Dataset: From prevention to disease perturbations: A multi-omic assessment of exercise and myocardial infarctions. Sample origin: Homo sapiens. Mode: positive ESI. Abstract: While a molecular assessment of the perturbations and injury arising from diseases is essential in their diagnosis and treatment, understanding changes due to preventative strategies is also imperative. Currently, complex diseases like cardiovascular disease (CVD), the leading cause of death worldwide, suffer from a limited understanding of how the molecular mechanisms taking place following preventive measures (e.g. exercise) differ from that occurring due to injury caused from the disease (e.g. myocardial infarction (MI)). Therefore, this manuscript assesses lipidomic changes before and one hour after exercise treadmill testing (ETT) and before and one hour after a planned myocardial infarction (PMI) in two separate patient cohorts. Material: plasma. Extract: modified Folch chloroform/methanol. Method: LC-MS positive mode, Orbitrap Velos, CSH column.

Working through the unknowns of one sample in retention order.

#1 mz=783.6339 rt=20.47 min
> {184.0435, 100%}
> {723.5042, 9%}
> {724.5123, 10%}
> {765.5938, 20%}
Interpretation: Ion C45H88N2O6P+, likely [M+H]+ of C45H87N2O6P; structure open. A better scan would help confirm this.

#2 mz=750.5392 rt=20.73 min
> {184.0548, 3%}
> {359.2079, 4%}
> {364.2206, 7%}
> {387.2543, 3%}
> {392.2504, 16%}
> {603.5113, 4%}
> {625.4944, 100%} "C37H70O5P+"
> {626.4388, 40%}
> {732.5483, 5%}
Interpretation: Ion formula probably C43H77NO7P+.

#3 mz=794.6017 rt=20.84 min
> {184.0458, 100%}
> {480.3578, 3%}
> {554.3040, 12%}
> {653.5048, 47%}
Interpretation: Composition C46H85NO7P+; not identified further. A better scan would help confirm this.

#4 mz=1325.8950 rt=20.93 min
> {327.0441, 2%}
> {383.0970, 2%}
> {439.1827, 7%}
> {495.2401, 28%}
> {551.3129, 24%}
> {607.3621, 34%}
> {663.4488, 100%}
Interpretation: Ion formula probably C84H127O8P2+. This ion alone may not settle the call. Much of the strong signal is not assigned to this ion.

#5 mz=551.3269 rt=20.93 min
> {327.0779, 4%}
> {383.1408, 27%} "C22H24O4P+"
> {384.1442, 5%}
> {439.2032, 80%} "C26H32O4P+"
> {440.2067, 20%}
> {495.2658, 100%} "C30H40O4P+ loss of C4H8"
> {496.2690, 30%}
> {551.3293, 3%} "precursor"
Interpretation: Ion C34H48O4P+, likely [M+H]+ of C34H47O4P; structure open.
Ranked candidates for C34H47O4P [M+H]+: bis(2,4-ditert-butylphenyl) phenyl phosphate, CC(C)(C)c1ccc(OP(=O)(Oc2ccccc2)Oc2ccc(C(C)(C)C)cc2C(C)(C)C)c(C(C)(C)C)c1: 0.28 | CC(C)(C)c1ccc(OP(=O)(Oc2ccc(C(C)(C)C)cc2)Oc2ccc(C(C)(C)C)cc2C(C)(C)C)cc1 (in silico): 0.03 | something else: 0.69

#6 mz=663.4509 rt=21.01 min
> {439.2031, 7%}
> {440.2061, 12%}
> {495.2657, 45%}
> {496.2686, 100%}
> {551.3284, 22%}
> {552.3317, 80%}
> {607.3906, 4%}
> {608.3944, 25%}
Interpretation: [M+H]+ of C42H63O4P, probably Tris(2,4-di-tert-butylphenyl)phosphate, CC(C)(C)c1ccc(OP(=O)(Oc2ccc(C(C)(C)C)cc2C(C)(C)C)Oc2ccc(C(C)(C)C)cc2C(C)(C)C)c(C(C)(C)C)c1.

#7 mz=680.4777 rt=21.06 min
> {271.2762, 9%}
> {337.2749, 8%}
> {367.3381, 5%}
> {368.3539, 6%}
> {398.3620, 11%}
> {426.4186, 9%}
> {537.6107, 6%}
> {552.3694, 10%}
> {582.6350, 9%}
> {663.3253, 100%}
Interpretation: Ion formula probably C42H67NO4P+. This ion alone may not settle the call. Much of the strong signal is not assigned to this ion.

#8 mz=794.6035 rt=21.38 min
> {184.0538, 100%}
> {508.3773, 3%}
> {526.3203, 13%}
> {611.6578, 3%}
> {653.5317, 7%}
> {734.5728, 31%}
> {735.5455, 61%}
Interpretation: Ion formula probably C46H85NO7P+. Much of the strong signal is not assigned to this ion.

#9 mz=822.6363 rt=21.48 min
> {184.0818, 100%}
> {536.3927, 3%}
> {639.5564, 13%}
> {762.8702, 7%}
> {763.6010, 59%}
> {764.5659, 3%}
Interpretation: Ion formula probably C48H89NO7P+. A better scan would help confirm this.

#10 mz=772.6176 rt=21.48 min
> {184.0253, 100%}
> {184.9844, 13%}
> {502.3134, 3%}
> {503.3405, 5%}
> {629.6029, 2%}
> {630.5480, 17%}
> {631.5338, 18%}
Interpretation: Composition C44H87NO7P+; not identified further. A better scan would help confirm this.

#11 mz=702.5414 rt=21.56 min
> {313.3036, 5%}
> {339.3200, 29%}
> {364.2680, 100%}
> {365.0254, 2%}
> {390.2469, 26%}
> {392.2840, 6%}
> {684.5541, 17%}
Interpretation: Composition C39H77NO7P+; not identified further. A better scan would help confirm this.

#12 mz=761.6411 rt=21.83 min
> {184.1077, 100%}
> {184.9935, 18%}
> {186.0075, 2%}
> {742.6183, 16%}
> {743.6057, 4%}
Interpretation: Ion formula probably C43H88N2O6P+. The selected precursor is its M+2 isotope peak.

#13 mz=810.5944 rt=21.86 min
> {146.9815, 100%} "C2H5NaO4P+"
> {184.0731, 24%}
> {265.2522, 3%}
> {467.2524, 7%} "C23H41NaO6P+"
> {469.2685, 2%}
> {605.5497, 52%}
> {627.5308, 73%} "C39H72NaO4+"
> {751.5231, 20%} "C41H77NaO8P+ loss of C3H9N"
> {810.5972, 8%} "precursor"
Interpretation: Composition C44H86NNaO8P+; not identified further. A better scan would help confirm this.

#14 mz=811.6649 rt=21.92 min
> {184.0863, 100%}
> {185.0034, 7%}
> {752.5947, 8%} "C44H83NO6P+ loss of C3H9N"
> {753.5715, 3%}
> {793.7184, 13%}
> {794.7069, 13%}
Interpretation: Tentatively the lipid SM 42:3;O2 (C47H91N2O6P, [M+H]+). A better scan would help confirm this.

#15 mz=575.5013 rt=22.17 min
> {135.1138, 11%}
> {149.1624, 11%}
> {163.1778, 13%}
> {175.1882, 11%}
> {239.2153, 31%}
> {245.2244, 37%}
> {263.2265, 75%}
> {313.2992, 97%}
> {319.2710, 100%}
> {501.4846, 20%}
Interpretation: Ion formula probably C37H67O4+. Much of the strong signal is not assigned to this ion.

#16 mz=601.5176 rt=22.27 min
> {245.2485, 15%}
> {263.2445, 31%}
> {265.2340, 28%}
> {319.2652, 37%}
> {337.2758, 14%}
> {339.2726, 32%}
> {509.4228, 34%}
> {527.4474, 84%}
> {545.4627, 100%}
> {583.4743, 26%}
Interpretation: Ion formula probably C39H69O4+. A better scan would help confirm this. Much of the strong signal is not assigned to this ion.

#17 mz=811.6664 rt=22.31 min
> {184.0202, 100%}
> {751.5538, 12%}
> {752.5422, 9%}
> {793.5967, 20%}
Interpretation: Ion formula probably C47H92N2O6P+. A better scan would help confirm this.

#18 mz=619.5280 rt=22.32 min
> {337.2891, 4%} "C25H37+"
> {339.3110, 5%}
> {447.4355, 2%}
> {509.4672, 4%}
> {527.4829, 35%} "C36H63O2+ loss of C3H8O3"
> {545.4768, 28%}
> {583.5106, 5%}
> {601.5192, 100%} "C39H69O4+ loss of H2O"
Interpretation: Ion formula probably C39H71O5+.

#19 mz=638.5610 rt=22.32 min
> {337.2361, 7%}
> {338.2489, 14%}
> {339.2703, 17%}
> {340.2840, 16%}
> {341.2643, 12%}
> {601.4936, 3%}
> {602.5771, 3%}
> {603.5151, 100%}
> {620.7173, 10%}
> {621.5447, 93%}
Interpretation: Composition C39H74NO5+; not identified further. The selected precursor is its M+2 isotope peak.

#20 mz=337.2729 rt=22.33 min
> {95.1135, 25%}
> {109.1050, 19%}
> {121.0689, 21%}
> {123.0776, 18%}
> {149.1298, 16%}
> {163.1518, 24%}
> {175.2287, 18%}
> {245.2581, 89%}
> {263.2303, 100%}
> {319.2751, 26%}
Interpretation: Ion formula probably C21H37O3+. Much of the strong signal is not assigned to this ion.

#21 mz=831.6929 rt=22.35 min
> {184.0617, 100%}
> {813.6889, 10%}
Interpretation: Ion formula probably C47H96N2O7P+. A better scan would help confirm this.

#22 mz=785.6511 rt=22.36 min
> {184.0165, 100%} "C7H7NO3P+"
> {724.5881, 3%}
> {725.5849, 30%} "C43H82O6P+ loss of C2H8N2"
> {726.5513, 18%}
> {767.6437, 21%} "C45H88N2O5P+ loss of H2O"
Interpretation: Ion formula probably C45H90N2O6P+. A better scan would help confirm this.

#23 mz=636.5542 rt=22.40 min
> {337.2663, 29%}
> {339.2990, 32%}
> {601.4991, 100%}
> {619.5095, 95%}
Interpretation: Composition C39H74NO5+; not identified further. A better scan would help confirm this. Much of the strong signal is not assigned to this ion.

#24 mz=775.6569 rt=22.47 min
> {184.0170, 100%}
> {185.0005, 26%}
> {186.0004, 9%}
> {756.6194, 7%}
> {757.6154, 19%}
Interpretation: Ion formula probably C44H90N2O6P+. The selected precursor is its M+2 isotope peak.

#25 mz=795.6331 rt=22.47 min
> {146.9819, 19%} "C2H5NaO4P+"
> {184.0735, 3%}
> {572.5765, 3%}
> {590.5887, 3%}
> {612.5691, 100%}
> {613.5728, 45%}
> {736.5616, 34%} "C41H80NNaO6P+ loss of C3H9N"
> {737.5654, 16%}
Interpretation: Ion C44H89N2NaO6P+, likely [M+Na]+ of C44H89N2O6P; structure open. Class: Sphingolipids.

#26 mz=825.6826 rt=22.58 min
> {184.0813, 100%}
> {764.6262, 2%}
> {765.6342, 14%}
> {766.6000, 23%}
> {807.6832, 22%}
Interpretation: Composition C48H94N2O6P+; not identified further. A better scan would help confirm this.

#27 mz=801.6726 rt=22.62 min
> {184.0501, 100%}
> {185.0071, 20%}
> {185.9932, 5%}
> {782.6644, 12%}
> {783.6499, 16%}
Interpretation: Tentatively the lipid SM 41:2;O2 (C46H91N2O6P, [M+H]+). The selected precursor is its M+2 isotope peak.

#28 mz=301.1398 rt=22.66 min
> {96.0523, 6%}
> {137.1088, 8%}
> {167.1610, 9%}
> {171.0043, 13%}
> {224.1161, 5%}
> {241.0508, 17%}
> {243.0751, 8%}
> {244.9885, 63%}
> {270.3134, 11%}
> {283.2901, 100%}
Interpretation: Ion formula probably C16H22NaO4+. A better scan would help confirm this.

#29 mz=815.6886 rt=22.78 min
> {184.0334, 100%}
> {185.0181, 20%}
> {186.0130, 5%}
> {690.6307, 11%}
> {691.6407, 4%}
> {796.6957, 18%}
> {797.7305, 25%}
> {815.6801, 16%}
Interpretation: Ion formula probably C47H94N2O6P+. The selected precursor is its M+2 isotope peak.

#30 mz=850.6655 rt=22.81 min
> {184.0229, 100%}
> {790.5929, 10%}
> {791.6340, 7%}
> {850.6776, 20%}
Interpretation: Ion formula probably C50H93NO7P+. A better scan would help confirm this.
